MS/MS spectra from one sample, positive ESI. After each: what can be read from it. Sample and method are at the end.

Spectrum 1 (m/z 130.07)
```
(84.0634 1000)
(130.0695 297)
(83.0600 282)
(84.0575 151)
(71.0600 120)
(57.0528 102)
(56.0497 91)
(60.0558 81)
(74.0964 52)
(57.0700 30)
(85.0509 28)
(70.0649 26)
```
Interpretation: By mass alone: 56.0497 C3H6N+. tR 12.0 min.

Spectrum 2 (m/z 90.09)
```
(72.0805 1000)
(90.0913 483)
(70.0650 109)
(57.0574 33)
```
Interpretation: By mass alone: 72.0805 C4H10N+. tR 12.1 min.

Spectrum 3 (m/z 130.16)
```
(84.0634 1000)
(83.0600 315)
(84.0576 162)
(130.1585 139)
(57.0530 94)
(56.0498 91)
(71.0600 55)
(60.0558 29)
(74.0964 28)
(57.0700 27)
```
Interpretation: No confident match or formula. tR 12.1 min.

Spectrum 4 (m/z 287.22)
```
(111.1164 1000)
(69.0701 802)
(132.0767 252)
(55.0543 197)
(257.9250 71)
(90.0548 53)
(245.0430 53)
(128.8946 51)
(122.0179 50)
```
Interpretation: By mass alone: 111.1164 C8H15+, 69.0701 C5H9+, 55.0543 C4H7+. tR 12.1 min.

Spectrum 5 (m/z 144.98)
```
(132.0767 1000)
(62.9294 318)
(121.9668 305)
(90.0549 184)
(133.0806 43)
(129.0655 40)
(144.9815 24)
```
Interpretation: Reads as inorganic or metal-containing ion. This scan alone may not settle the call. (p = 0.78). tR 12.1 min.

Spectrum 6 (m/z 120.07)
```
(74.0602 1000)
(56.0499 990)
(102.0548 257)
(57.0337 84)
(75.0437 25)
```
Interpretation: Not annotated. tR 12.1 min.

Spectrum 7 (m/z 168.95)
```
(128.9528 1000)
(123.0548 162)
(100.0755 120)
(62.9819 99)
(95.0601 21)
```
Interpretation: No confident match or formula. tR 12.1 min.

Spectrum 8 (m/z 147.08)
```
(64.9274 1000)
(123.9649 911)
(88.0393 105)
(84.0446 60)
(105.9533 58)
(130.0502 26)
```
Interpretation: Reads as inorganic or metal-containing ion. (p = 0.80). tR 12.1 min.

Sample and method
Organism or sample type: Homo sapiens
Mass spectrometer: Q Exactive
Study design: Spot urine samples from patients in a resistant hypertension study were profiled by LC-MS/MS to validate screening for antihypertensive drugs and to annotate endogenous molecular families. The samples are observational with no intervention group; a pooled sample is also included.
Sample: clinical group: resistant hypertension patients; method: pHILIC, Q Exactive, positive mode MS/MS; smoking: NonSmoker; material: urine; extract: chloroform/methanol/water (1:3:1)
Title: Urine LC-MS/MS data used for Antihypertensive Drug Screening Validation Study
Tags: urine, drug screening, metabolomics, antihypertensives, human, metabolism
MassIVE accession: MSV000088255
